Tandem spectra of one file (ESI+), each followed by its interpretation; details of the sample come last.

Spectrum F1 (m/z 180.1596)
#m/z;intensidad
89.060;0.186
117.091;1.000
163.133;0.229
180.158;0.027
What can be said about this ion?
Tentatively Diethylene glycol diethyl ether, CCOCCOCCOCC (C8H18O3, [M+NH4]+). Observed at 4.6 min.
Possible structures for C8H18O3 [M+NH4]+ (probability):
- 54% Diethylene glycol diethyl ether, CCOCCOCCOCC
- 11% 2,2-diethoxy-1-methoxypropane, CCOC(C)(COC)OCC
- 3% 1,1,2-triethoxyethane, CCOCC(OCC)OCC
- 3% 1,1-diethoxy-2-methoxypropane, CCOC(OCC)C(C)OC
- 29% none of these
Peak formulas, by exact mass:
- 180.158 C8H22NO3+ precursor
- 163.133 C8H19O3+ (NH3 lost)
- 117.091 C6H13O2+ (C2H9NO lost)
- 89.060 C4H9O2+ (C4H13NO lost)

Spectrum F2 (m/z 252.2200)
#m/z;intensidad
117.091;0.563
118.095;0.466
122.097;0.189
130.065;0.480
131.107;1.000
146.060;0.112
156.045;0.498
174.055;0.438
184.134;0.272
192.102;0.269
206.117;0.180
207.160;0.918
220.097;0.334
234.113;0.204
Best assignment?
No confident match or formula. Observed at 4.6 min.

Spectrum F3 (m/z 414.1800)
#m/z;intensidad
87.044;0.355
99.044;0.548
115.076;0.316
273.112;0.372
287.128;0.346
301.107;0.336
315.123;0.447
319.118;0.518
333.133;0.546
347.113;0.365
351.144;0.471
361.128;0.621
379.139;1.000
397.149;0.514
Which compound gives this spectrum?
Likely metal adduct ion. A better scan would help confirm this. Observed at 4.7 min.

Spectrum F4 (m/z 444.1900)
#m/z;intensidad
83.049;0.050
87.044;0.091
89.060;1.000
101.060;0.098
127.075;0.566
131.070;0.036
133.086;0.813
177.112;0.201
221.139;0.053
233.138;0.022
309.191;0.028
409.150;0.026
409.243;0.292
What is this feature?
Fragments with one fitting formula: 133.086 C6H13O3+, 127.075 C7H11O2+, 101.060 C5H9O2+, 89.060 C4H9O2+, 87.044 C4H7O2+, 83.049 C5H7O+. Commonly read as 133.086 (polyethylene glycol unit), 89.060 (polyethylene glycol unit), though other structures fit. Observed at 4.8 min.

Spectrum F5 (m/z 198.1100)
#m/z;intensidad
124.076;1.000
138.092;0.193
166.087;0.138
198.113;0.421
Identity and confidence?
Ion C10H16NO3+, likely [M+H]+ of C10H15NO3; structure open. Observed at 5.0 min.
Peak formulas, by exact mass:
- 198.113 C10H16NO3+ precursor
- 166.087 C9H12NO2+ (CH4O lost)
- 138.092 C8H12NO+ (C2H4O2 lost)
- 124.076 C7H10NO+ (C3H6O2 lost)

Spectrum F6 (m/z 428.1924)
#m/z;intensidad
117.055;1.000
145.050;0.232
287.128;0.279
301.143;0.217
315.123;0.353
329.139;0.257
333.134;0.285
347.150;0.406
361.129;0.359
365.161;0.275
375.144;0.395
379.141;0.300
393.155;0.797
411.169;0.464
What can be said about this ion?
Ion C20H30NO9+, likely [M+NH4]+ of C20H26O9; structure open. Observed at 5.1 min.
Peak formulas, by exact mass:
- 393.155 C20H25O8+ (H2O + NH3 lost)
- 375.144 C20H23O7+ (2 H2O + NH3 lost)
- 365.161 C19H25O7+ (CH5NO2 lost)
- 361.129 C19H21O7+ (CH9NO2 lost)
- 347.150 C19H23O6+ (CH7NO3 lost)
- 333.134 C18H21O6+ (C2H9NO3 lost)
- 329.139 C19H21O5+ (CH9NO4 lost)
- 315.123 C18H19O5+
- 301.143 C18H21O4+
- 287.128 C17H19O4+
- 145.050 C6H9O4+
- 117.055 C5H9O3+

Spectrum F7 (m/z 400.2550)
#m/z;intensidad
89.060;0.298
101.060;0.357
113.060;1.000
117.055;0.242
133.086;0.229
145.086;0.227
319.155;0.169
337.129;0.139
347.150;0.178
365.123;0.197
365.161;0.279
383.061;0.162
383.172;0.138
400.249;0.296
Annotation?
Ion C17H38NO9+, likely [M+NH4]+ of C17H34O9; structure open. A better scan would help confirm this. Observed at 5.2 min.
Peak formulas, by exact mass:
- 145.086 C7H13O3+
- 133.086 C6H13O3+
- 117.055 C5H9O3+
- 113.060 C6H9O2+
- 101.060 C5H9O2+
- 89.060 C4H9O2+

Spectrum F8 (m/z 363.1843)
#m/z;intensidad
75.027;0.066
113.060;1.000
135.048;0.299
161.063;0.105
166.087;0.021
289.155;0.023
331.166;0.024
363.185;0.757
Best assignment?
Ranked ion formulas (unconfirmed): C17H31O6S+ 0.20. Fragments with one fitting formula: 113.060 C6H9O2+. Observed at 5.3 min.

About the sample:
Source given for the study: environmental samples
MS platform: Q Exactive
Preparation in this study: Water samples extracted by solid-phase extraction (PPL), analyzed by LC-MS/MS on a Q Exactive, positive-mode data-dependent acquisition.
Study design: Untargeted LC-MS/MS of solid-phase extracted dissolved organic matter from coral reef waters around Moorea. Samples include reef and mesocosm incubation waters with corals and algae, plus process blanks.
This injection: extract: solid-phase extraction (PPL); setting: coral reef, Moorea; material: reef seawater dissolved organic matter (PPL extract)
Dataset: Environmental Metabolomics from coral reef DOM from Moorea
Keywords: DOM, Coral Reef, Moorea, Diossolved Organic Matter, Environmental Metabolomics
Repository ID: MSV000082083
